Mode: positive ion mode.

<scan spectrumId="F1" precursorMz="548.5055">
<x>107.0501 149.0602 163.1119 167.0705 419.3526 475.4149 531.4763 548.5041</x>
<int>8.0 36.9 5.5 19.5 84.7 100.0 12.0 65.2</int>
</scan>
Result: Likely Irganox 1076, CCCCCCCCCCCCCCCCCCOC(=O)CCc1cc(C(C)(C)C)c(O)c(C(C)(C)C)c1 or a close isomer (C35H62O3, [M+NH4]+). Estimated probability 0.77. Elutes at 493 s.
Ranked candidates for C35H62O3 [M+NH4]+: Irganox 1076, CCCCCCCCCCCCCCCCCCOC(=O)CCc1cc(C(C)(C)C)c(O)c(C(C)(C)C)c1 (0.77) | octadecyl 3-(2,3-ditert-butyl-4-hydroxyphenyl)propanoate, CCCCCCCCCCCCCCCCCCOC(=O)CCc1ccc(O)c(C(C)(C)C)c1C(C)(C)C (0.03) | not listed (0.20)
Peak assignments: 107.0501 C7H7O+ | 149.0602 C9H9O2+ | 163.1119 C11H15O+ | 167.0705 C9H11O3+ | 419.3526 C27H47O3+ | 475.4149 C31H55O3+ (C4H11N lost) | 531.4763 C35H63O3+ (NH3 lost) | 548.5041 precursor

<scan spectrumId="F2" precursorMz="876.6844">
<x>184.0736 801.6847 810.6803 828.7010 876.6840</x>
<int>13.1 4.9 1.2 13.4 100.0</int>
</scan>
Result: Tentative composition C52H95NO7P+. Elutes at 497 s.

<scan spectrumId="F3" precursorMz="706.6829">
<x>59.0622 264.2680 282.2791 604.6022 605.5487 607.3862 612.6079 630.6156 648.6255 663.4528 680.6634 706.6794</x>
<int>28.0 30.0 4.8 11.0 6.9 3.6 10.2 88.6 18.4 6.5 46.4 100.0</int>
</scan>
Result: Candidate ion formulas, none certain: C44H88N3O3+ 0.12. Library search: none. Elutes at 509 s.

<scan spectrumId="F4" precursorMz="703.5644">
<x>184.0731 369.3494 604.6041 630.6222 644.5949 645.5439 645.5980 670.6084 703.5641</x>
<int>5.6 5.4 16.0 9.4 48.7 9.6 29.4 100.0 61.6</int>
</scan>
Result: Tentative composition C45H76NaO4+. Another ion of the same compound would help confirm this. Some main peaks are unassigned, so the spectrum may be mixed. Elutes at 512 s.

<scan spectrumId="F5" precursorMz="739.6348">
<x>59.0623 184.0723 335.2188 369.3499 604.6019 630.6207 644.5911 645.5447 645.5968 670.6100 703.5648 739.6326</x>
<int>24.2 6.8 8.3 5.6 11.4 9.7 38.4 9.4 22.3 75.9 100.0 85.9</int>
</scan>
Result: Tentative composition C47H83N2O4+. Another ion of the same compound would help confirm this. Estimated probability 0.55. Elutes at 512 s.
Peak assignments: 369.3499 C27H45+ | 604.6019 C40H78NO2+ | 630.6207 C42H80NO2+ | 644.5911 C46H76O+• | 645.5968 C46H77O+ (CH6N2O3 lost) | 670.6100 C44H80NO3+ (C3H3NO lost) | 739.6326 precursor

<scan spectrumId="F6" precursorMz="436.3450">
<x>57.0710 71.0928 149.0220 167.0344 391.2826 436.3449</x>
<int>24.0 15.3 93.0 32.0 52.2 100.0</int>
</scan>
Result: Composition C26H46NO4+; not identified further. A better scan would help confirm this. Elutes at 519 s.

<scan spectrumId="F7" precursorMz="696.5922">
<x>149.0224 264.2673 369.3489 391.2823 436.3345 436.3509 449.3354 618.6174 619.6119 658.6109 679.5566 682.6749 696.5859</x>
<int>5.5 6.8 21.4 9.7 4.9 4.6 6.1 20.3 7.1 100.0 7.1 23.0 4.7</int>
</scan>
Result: Tentative composition C45H78NO4+. A better scan would help confirm this. Some main peaks are unassigned, so the spectrum may be mixed. Elutes at 520 s.

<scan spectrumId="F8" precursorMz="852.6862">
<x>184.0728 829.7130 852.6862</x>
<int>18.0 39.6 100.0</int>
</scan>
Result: Tentative composition C50H95NO7P+. A better scan would help confirm this. Elutes at 527 s.

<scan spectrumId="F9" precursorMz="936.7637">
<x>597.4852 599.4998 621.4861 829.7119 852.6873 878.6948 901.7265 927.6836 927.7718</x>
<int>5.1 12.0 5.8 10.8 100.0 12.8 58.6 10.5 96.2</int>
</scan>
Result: Tentative composition C59H102NO7+. A better scan would help confirm this. Estimated probability 0.72. Elutes at 528 s.
Peak assignments: 597.4852 C39H65O4+ | 621.4861 C41H65O4+ | 829.7119 C52H95NO6+• | 852.6873 C57H90NO4+ (C2H12O3 lost) | 878.6948 C56H94O7+• | 901.7265 C59H97O6+ (H2O + NH3 lost)

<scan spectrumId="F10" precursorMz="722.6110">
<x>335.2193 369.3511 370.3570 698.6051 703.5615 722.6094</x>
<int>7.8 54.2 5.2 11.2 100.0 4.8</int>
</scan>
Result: Tentative composition C47H80NO4+. A better scan would help confirm this. Some main peaks are unassigned, so the spectrum may be mixed. Elutes at 529 s.

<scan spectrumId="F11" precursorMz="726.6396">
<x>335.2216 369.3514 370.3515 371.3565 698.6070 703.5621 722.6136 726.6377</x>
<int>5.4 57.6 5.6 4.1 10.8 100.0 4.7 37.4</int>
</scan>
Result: Tentative composition C47H84NO4+. A better scan would help confirm this. Elutes at 530 s.

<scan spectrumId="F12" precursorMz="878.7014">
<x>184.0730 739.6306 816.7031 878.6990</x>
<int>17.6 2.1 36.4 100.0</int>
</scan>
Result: Tentative composition C52H97NO7P+. Estimated probability 0.59. Elutes at 530 s.
Peak assignments: 184.0730 C5H15NO4P+ | 878.6990 precursor

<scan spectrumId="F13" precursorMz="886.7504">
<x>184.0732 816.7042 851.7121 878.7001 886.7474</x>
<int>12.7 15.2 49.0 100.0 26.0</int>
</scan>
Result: Composition C55H100NO7+; not identified further. A better scan would help confirm this. Elutes at 530 s.

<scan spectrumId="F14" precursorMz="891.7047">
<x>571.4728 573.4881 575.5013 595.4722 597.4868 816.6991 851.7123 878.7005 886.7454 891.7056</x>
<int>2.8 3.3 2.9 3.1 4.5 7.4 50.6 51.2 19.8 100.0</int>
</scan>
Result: Tentative composition C55H96NaO7+. Elutes at 531 s.
Peak assignments: 878.7005 C54H95NaO7+• | 891.7056 precursor

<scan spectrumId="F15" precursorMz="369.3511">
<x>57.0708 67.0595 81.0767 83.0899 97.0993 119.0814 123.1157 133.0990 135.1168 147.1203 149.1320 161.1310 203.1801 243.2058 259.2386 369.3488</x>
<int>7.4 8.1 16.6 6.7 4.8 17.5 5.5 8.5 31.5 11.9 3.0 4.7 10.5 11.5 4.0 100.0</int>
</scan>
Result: By mass alone: 149.1320 C11H17+, 135.1168 C10H15+, 119.0814 C4H11N2O2+. Formula: undetermined. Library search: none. Elutes at 531 s.

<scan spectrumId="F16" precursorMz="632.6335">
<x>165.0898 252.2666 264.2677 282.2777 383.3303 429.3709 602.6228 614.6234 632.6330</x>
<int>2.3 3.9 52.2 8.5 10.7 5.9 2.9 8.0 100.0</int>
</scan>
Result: Tentative composition C42H82NO2+. Class: Sphingolipids. Estimated probability 0.77. Elutes at 534 s.
Peak assignments: 264.2677 C18H34N+ | 282.2777 C18H36NO+ | 602.6228 C41H80NO+ (CH2O lost) | 614.6234 C42H80NO+ (H2O lost) | 632.6330 precursor

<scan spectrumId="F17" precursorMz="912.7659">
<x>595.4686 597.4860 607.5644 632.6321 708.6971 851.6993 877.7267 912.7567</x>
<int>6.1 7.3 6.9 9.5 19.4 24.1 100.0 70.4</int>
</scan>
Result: Mass differences fit H2O + NH3 to 877.7267. Formula: undetermined. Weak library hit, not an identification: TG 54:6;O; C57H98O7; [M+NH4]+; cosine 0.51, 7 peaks. Elutes at 535 s.

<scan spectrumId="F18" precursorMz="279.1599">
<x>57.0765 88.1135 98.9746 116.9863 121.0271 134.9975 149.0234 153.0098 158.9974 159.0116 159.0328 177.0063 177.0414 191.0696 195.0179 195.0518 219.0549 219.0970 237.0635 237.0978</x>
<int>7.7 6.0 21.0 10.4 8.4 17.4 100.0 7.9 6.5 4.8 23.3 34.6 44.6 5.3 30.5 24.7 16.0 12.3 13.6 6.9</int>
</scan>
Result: Ion C16H23O4+, likely [M+H]+ of C16H22O4; structure open. Some main peaks are unassigned, so the spectrum may be mixed. Elutes at 537 s.

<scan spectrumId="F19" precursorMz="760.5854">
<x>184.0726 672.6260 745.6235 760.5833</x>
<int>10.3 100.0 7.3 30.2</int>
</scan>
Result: Tentative composition C42H83NO8P+. A better scan would help confirm this. Some main peaks are unassigned, so the spectrum may be mixed. Elutes at 538 s.

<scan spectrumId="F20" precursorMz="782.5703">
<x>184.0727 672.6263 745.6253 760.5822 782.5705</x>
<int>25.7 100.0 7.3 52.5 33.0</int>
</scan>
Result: Tentative composition C44H81NO8P+. Some main peaks are unassigned, so the spectrum may be mixed. Elutes at 538 s.

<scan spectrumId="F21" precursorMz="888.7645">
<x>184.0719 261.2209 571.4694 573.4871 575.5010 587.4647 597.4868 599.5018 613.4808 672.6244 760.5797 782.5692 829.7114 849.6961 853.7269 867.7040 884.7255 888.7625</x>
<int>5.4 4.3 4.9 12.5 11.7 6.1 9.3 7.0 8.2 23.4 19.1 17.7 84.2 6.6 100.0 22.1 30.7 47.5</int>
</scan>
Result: Composition C55H102NO7+; not identified further. A better scan would help confirm this. Estimated probability 0.95. Elutes at 538 s.
Peak assignments: 261.2209 C18H29O+ | 571.4694 C37H63O4+ | 573.4871 C37H65O4+ | 575.5010 C37H67O4+ | 587.4647 C37H63O5+ | 599.5018 C39H67O4+ | 829.7114 C52H95NO6+• | 853.7269 C55H97O6+ (H2O + NH3 lost) | 888.7625 precursor

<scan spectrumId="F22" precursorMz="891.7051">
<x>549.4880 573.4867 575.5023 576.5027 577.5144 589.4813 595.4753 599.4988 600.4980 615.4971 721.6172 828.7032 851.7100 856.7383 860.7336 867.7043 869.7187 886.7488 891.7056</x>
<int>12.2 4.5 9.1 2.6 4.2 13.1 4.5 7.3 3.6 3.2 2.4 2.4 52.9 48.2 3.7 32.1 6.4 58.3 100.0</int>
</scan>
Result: Tentative composition C55H96NaO7+. Another ion of the same compound would help confirm this. Elutes at 544 s.

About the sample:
Organism or sample type: Homo sapiens
Material: plasma
Title: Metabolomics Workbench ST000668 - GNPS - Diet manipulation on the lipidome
